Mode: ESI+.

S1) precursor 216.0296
(55.019,51) C3H3O+, (57.071,22), (80.948,410), (90.977,118), (108.012,27),
(116.071,25), (143.988,1000), (154.031,34), (170.004,28), (170.914,116),
(171.150,47), (188.925,156), (198.000,23), (198.185,26), (198.909,30),
(216.030,158) C6H11NNaO4S+ precursor
ID: C6H11NNaO4S+; most likely C6H11NO4S as [M+Na]+. No structure assigned. Class: Carboxylic acids and derivatives. Another ion of the same compound would help confirm this. (p = 0.89). It comes off at 90 s. CE 30.

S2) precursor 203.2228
(58.066,20), (82.946,45), (112.113,408), (129.139,1000) C7H17N2+ from *CCCCNCCCN, (130.143,25),
(164.930,144), (203.224,144) C10H27N4+ precursor
ID: [M+H]+ of C10H26N4, probably Spermine, NCCCNCCCCNCCCN. Class: Organonitrogen compounds. (p = 0.90). It comes off at 68 s. CE 30.
Ranked candidates for C10H26N4 [M+H]+: Spermine, NCCCNCCCCNCCCN, p=0.90; something else, p=0.10

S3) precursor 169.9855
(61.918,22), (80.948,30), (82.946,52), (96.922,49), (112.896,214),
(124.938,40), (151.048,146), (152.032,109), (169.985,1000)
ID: Reads as inorganic or metal-containing ion. (p = 0.65). It comes off at 68 s. CE 30.

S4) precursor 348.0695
(97.029,46) C5H5O2+, (136.062,1000) C5H6N5+ protonated adenine, (137.067,24)
ID: [M+H]+ of C10H14N5O7P, probably adenosine 5'-monophosphate, Nc1ncnc2c1ncn2C1OC(COP(=O)(O)O)C(O)C1O. Class: Purine nucleotides. (p = 0.79). It comes off at 90 s. CE 30.
Ranked candidates for C10H14N5O7P [M+H]+: adenosine 5'-monophosphate, Nc1ncnc2c1ncn2C1OC(COP(=O)(O)O)C(O)C1O, p=0.79; 2'-Adenylic acid, Nc1ncnc2c1ncn2C1OC(CO)C(O)C1OP(=O)(O)O, p=0.05; 3'-AMP, Nc1ncnc2c1ncn2C1OC(CO)C(OP(=O)(O)O)C1O, p=0.04; 7-(5-O-phosphono-ribofuranosyl)-7H-purin-2-amine, N=c1nc2ncn(C3OC(COP(=O)(O)O)C(O)C3O)c2c[nH]1, p=0.03; something else, p=0.09

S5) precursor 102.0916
(55.055,48) C4H7+ loss of CH5NO, (56.050,107) C3H6N+ loss of C2H6O, (57.035,53) C3H5O+ loss of C2H7N, (58.066,93) C3H8N+ loss of C2H4O, (59.050,25) C3H7O+ loss of C2H5N,
(60.045,168) C2H6NO+ loss of C3H6, (71.074,29), (72.081,35) C4H10N+ loss of CH2O, (74.061,270) C3H8NO+ loss of C2H4, (82.106,10),
(84.046,53), (85.029,440), (86.032,13), (102.091,1000) C5H12NO+ precursor
ID: Ion formula C5H12NO+; adduct and structure open. (p = 0.90). It comes off at 99 s. CE 30.

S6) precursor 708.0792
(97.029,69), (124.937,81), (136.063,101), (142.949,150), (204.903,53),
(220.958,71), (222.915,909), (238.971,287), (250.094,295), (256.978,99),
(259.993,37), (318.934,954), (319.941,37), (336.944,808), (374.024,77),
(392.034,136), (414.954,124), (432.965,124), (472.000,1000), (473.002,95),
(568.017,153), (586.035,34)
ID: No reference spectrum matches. No formula scored well. Small ions: 136.063 C5H6N5+, 97.029 C5H5O2+. It comes off at 95 s. CE 30.

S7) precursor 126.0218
(53.039,14), (55.019,26), (69.034,26), (71.050,28), (80.050,10),
(81.034,28), (83.014,10), (98.061,10), (99.044,21), (108.012,467) C2H6NO2S+ loss of H2O,
(109.029,21), (126.023,1000) C2H8NO3S+ precursor
ID: [M+H]+ of C2H7NO3S, probably Taurine, NCCS(=O)(=O)O. Class: Organic sulfonic acids and derivatives. (p = 0.89). It comes off at 75 s. CE 30.
Ranked candidates for C2H7NO3S [M+H]+: Taurine, NCCS(=O)(=O)O, p=0.89; something else, p=0.11

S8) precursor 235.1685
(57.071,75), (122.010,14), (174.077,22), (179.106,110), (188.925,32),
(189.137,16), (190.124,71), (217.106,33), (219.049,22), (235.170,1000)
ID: Ion formula C15H23O2+; adduct and structure open. This scan alone may not settle the call. It comes off at 112 s. CE 30.

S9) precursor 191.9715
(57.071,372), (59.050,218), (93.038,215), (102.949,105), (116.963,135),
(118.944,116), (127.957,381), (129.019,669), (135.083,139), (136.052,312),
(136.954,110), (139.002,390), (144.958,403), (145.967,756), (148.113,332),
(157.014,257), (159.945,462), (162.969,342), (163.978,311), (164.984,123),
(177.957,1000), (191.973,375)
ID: Reads as inorganic or metal-containing ion. (p = 0.80). It comes off at 113 s. CE 30.

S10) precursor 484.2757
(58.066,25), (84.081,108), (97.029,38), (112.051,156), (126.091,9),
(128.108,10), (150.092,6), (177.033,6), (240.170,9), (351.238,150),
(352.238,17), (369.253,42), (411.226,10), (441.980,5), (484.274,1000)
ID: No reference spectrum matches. No formula scored well. Small ions: 128.108 C7H14NO+, 112.051 C4H6N3O+, 97.029 C5H5O2+, 84.081 C5H10N+. Commonly read as 84.081 (lysine or pipecolate immonium), though other structures fit. It comes off at 91 s. CE 30.

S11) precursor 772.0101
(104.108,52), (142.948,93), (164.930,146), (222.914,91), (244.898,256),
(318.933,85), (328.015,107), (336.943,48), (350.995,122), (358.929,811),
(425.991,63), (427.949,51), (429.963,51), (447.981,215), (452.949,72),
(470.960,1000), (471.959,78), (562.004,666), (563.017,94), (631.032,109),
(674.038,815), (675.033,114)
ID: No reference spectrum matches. No formula scored well. Losses from the precursor: H3PO4 to 674.038. Small ions: 104.108 C5H14NO+. It comes off at 77 s. CE 30.

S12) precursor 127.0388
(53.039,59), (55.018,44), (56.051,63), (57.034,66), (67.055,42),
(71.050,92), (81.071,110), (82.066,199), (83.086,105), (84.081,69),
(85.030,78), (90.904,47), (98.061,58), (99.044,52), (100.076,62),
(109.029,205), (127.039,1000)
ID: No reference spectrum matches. No formula scored well. Losses from the precursor: H2O to 109.029, CO to 99.044, C2H2O to 85.030, C2H2O3 to 53.039. Small ions: 109.029 C6H5O2+, 99.044 C5H7O2+, 71.050 C4H7O+, 57.034 C3H5O+, 55.018 C3H3O+. It comes off at 112 s. CE 30.

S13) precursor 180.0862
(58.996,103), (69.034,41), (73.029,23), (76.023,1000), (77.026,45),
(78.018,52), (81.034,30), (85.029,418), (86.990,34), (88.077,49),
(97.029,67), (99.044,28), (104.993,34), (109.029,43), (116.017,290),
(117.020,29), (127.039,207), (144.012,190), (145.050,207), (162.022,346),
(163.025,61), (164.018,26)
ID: Ion formula C6H14NO5+; adduct and structure open. This scan alone may not settle the call. Some main peaks are unassigned, so the spectrum may be mixed. It comes off at 79 s. CE 30.

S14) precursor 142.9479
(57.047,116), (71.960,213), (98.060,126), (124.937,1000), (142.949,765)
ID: Reads as inorganic or metal-containing ion. (p = 0.65). It comes off at 78 s. CE 30.

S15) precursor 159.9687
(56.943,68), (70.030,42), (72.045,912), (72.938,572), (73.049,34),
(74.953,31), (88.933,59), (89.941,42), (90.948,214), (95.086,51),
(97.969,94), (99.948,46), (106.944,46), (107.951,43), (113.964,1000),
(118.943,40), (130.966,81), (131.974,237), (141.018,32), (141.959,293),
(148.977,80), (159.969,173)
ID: Reads as inorganic or metal-containing ion. (p = 0.80). It comes off at 104 s. CE 30.

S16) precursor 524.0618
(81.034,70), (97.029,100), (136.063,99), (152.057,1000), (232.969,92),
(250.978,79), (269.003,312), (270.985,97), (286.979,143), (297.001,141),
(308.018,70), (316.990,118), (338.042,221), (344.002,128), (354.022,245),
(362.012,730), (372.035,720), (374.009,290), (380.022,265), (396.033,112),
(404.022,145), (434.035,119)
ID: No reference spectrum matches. No formula scored well. Losses from the precursor: C6H10O5 to 362.012. Small ions: 136.063 C5H6N5+, 97.029 C5H5O2+, 81.034 C5H5O+. It comes off at 110 s. CE 30.

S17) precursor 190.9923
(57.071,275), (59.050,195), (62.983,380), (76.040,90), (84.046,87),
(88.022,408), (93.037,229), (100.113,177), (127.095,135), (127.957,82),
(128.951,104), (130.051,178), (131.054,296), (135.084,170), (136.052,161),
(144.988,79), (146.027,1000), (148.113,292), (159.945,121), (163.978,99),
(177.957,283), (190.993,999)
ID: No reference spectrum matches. No formula scored well. It comes off at 94 s. CE 30.

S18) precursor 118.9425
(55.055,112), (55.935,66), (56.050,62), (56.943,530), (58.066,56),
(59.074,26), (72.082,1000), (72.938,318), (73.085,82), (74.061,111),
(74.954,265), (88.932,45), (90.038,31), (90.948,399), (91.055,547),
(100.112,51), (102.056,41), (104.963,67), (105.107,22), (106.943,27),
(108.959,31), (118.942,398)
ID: Probably not a sample metabolite as such: iron adduct ion, FeCH3O3+. (p = 0.97). It comes off at 113 s. CE 30.

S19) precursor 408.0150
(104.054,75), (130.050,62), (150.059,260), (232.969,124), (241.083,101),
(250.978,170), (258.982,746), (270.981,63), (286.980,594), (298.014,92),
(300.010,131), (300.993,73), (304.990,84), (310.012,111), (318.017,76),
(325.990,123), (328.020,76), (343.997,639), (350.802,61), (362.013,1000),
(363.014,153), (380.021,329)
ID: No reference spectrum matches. No formula scored well. Losses from the precursor: CH2O2 to 362.013. It comes off at 103 s. CE 30.

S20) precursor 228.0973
(70.066,1000) C4H8N+, (95.061,22), (109.101,20), (110.072,672) C5H8N3+, (111.074,22),
(132.066,292) C5H10NO3+ loss of C4H4N2O, (156.076,922), (157.080,33), (168.964,27), (182.092,757),
(183.097,34), (210.088,79) C9H12N3O3+ loss of H2O, (228.099,461) C9H14N3O4+ precursor
ID: [M+H]+ of C9H13N3O4; probably 2-(1-carboxyethylamino)-3-(1H-imidazol-5-yl)propanoic acid, CC(NC(Cc1cnc[nH]1)C(=O)O)C(=O)O or a near isomer. Class: Carboxylic acids and derivatives. (p = 0.76). It comes off at 86 s. CE 30.

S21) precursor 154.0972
(67.055,31), (74.953,31), (81.045,228) C4H5N2+ loss of C3H7NO, (84.961,31), (90.904,118),
(93.070,28), (95.086,40), (96.922,40), (107.086,30), (108.959,25),
(109.101,65), (118.942,82), (122.071,792) C6H8N3+ loss of CH4O, (122.929,122), (124.088,27),
(125.097,29), (135.116,25), (136.049,106), (136.953,51), (137.133,26),
(140.941,129), (154.098,1000) C7H12N3O+ precursor
ID: C7H12N3O+; most likely C7H11N3O as [M+H]+. No structure assigned. (p = 0.80). It comes off at 83 s. CE 30.
Ranked candidates for C7H11N3O [M+H]+: 5-(methoxymethyl)-2-methylpyrimidin-4-amine, COCc1cnc(C)nc1N, p=0.14; something else, p=0.86

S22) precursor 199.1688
(55.055,131) C4H7+, (57.071,133) C4H9+, (69.071,638) C5H9+, (71.050,159) C4H7O+, (74.097,1000),
(81.071,224) C6H9+, (83.086,168) C6H11+, (93.071,107) C7H9+, (95.086,143) C7H11+, (97.065,92) C6H9O+,
(100.076,286), (107.086,131) C8H11+ loss of C4H12O2, (111.118,544) C8H15+ loss of C4H8O2, (116.071,94), (121.101,148) C9H13+ loss of C3H10O2,
(134.930,126), (135.118,131) C10H15+ loss of C2H8O2, (152.940,267), (163.149,76) C12H19+ loss of 2 H2O, (170.914,128),
(181.124,89), (188.925,268)
ID: C12H23O2+; most likely C12H22O2 as [M+H]+. No structure assigned. (p = 0.95). It comes off at 111 s. CE 30.

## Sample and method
Organism or sample type: Homo sapiens
MS platform: Agilent 6545 QTOF
Material: breast cancer cells
Extract: 80% methanol
Genotype: control (empty vector)
Strain: MDA-MB-231
This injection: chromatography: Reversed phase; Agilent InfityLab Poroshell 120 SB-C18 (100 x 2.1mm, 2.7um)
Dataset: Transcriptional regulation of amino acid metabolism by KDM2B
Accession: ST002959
